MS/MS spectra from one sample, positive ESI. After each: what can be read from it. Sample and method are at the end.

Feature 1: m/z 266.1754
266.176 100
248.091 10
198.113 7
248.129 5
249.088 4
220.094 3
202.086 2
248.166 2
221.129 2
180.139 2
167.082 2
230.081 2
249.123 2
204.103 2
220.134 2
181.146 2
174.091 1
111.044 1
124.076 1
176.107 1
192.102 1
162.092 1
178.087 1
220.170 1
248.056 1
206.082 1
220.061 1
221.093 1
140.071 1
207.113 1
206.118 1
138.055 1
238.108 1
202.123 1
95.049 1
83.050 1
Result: Neutral losses: H2O to 248.166, C2H6O to 220.134, C5H8 to 198.113. Ion formula C15H24NO3+; adduct and structure open. tR 152 s.

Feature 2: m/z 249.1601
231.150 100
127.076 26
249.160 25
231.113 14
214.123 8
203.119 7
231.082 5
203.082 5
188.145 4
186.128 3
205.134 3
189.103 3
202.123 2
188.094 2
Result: Neutral losses: H2O to 231.150. Ion C14H21N2O2+, likely [M+H]+ of C14H20N2O2; structure open. Confidence 0.71. tR 153 s.

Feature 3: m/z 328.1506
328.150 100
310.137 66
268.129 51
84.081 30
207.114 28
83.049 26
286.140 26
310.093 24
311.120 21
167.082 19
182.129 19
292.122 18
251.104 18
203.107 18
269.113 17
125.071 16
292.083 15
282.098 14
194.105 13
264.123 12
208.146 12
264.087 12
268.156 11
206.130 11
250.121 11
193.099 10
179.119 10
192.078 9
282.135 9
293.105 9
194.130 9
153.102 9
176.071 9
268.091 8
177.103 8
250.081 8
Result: Neutral losses: C2H2O to 286.140, C2H4O2 to 268.129, C8H13NO5 to 125.071. Tentative composition C14H22N3O6+. Another ion of the same compound would help confirm this. Confidence 0.69. tR 154 s.

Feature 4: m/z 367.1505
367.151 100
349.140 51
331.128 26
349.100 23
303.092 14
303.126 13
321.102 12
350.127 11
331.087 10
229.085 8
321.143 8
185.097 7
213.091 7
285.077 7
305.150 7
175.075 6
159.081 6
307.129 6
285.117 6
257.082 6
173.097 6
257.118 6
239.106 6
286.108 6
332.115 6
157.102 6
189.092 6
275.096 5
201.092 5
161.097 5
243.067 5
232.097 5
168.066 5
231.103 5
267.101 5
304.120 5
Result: Neutral losses: H2O to 349.140, C2H4O2 to 307.129. Ion formula C17H23N2O7+; adduct and structure open. A better scan would help confirm this. Confidence 0.92. tR 154 s.

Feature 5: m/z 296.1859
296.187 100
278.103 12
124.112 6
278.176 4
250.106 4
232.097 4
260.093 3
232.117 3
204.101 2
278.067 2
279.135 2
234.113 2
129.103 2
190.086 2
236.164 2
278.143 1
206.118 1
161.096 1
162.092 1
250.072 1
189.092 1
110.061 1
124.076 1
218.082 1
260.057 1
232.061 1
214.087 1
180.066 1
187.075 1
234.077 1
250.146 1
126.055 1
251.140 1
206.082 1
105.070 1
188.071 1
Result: Neutral losses: H2O to 278.176, C2H4O2 to 236.164. Tentative composition C16H26NO4+. tR 155 s.

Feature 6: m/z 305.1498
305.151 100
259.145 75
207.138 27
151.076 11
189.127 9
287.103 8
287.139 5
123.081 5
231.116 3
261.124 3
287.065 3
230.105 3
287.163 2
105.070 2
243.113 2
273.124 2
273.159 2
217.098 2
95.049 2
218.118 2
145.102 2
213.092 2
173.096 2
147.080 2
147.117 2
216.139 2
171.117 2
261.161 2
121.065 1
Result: Neutral losses: CH2O2 to 259.145. Ion formula C16H21N2O4+; adduct and structure open. A better scan would help confirm this. Confidence 0.97. tR 156 s.

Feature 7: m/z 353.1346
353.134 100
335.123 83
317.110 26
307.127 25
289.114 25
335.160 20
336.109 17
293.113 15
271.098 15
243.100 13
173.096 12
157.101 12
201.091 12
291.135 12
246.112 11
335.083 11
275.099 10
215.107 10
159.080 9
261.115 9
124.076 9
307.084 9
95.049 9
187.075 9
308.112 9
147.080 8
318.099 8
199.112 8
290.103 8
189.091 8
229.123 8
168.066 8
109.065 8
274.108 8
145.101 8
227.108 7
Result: Neutral losses: NH3 to 336.109, H2O to 335.123, CH3NO to 308.112, C2H4O2 to 293.113. Tentative composition C16H21N2O7+. Confidence 0.60. tR 157 s.

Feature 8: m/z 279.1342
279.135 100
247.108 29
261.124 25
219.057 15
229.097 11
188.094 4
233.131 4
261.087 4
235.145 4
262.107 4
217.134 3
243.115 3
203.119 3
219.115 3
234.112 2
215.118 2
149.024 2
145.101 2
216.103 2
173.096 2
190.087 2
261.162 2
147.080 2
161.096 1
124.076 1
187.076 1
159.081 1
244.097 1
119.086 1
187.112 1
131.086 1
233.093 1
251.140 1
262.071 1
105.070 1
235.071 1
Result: Neutral losses: NH3 to 262.107, H2O to 261.124, CH4O to 247.108, CO2 to 235.145. Ion formula C14H19N2O4+; adduct and structure open. A better scan would help confirm this. Confidence 0.93. tR 158 s.

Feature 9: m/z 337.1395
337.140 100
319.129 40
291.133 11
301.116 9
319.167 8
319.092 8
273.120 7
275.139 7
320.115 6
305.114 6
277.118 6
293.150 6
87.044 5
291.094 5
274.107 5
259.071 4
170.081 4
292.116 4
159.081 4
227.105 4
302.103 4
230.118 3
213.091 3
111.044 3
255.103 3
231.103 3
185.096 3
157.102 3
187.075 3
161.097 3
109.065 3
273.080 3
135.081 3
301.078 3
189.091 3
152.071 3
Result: Neutral losses: H2O to 319.129, CH4O to 305.114, CO2 to 293.150, C2H4O2 to 277.118. Tentative composition C16H21N2O6+. Confidence 0.85. tR 159 s.

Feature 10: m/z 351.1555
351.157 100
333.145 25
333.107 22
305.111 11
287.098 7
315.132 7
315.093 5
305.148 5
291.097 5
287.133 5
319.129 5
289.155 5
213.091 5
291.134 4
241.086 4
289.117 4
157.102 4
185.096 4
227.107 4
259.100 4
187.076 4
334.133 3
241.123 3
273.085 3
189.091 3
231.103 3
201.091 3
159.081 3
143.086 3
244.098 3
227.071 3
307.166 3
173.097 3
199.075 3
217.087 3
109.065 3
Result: Neutral losses: H2O to 333.145, CH4O to 319.129, CO2 to 307.166, C2H4O2 to 291.134. Ion formula C17H23N2O6+; adduct and structure open. A better scan would help confirm this. Confidence 0.93. tR 160 s.

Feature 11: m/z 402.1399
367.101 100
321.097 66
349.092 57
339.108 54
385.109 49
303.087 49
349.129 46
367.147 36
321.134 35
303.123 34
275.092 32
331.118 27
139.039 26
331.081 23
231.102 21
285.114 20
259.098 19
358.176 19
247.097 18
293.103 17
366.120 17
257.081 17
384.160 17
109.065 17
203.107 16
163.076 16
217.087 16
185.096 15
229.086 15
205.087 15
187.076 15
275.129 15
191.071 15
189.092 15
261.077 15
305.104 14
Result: Ion C17H24NO10+, likely [M+NH4]+ of C17H20O10; structure open. Confidence 0.95. tR 161 s.

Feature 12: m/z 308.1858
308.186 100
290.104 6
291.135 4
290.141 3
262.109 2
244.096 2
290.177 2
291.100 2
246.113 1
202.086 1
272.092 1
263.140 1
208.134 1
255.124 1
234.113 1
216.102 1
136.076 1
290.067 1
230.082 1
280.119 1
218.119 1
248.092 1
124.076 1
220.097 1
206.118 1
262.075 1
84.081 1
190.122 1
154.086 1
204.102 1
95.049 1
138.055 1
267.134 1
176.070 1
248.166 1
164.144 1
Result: Tentative composition C17H26NO4+. A better scan would help confirm this. tR 161 s.

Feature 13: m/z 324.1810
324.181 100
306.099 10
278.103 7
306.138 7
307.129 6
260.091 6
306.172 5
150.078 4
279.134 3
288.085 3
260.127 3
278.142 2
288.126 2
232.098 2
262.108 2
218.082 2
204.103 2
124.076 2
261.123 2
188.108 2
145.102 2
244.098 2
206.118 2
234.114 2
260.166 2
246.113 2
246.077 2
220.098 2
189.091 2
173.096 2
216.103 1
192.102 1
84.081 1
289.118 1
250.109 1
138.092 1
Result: Neutral losses: H2O to 306.172, CH2O2 + H2O to 260.166. Tentative composition C17H26NO5+. Another ion of the same compound would help confirm this. tR 162 s.

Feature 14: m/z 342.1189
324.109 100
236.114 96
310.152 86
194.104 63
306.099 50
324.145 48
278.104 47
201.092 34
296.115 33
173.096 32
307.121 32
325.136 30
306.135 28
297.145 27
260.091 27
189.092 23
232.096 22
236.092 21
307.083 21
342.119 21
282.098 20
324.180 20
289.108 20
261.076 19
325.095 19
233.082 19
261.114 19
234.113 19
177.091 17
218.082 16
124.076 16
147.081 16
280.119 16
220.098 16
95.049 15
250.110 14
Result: Neutral losses: H2O to 324.109, 2 H2O to 306.099, CH2O2 to 296.115, CH2O2 + H2O to 278.104. Ion C15H20NO8+, likely [M+H]+ of C15H19NO8; structure open. tR 162 s.

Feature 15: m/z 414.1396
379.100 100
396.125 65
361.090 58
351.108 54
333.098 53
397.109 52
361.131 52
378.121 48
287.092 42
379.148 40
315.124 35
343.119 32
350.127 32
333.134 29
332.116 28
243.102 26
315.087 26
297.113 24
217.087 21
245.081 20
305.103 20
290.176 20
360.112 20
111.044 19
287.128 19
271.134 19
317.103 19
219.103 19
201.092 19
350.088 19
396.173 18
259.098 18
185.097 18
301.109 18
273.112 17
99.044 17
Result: Ion C18H24NO10+, likely [M+NH4]+ of C18H20O10; structure open. tR 166 s.

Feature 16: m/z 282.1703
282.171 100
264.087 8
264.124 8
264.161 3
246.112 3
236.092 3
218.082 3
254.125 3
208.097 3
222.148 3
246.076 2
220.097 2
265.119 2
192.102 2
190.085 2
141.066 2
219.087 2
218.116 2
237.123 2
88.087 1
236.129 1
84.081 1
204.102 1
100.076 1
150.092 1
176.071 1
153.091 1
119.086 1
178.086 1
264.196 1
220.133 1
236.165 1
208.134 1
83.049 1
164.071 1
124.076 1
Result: Neutral losses: H2O to 264.161, CH2O2 to 236.165, C2H6O to 236.129, C2H4O2 to 222.148. Ion C15H24NO4+, likely [M+H]+ of C15H23NO4; structure open. tR 167 s.

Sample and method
Source given for the study: environmental samples
Acquired on: Q Exactive
Sample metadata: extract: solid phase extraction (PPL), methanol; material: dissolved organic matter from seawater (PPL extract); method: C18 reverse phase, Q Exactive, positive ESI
Data set: Lab ETNP 2017 and 2018
Accession: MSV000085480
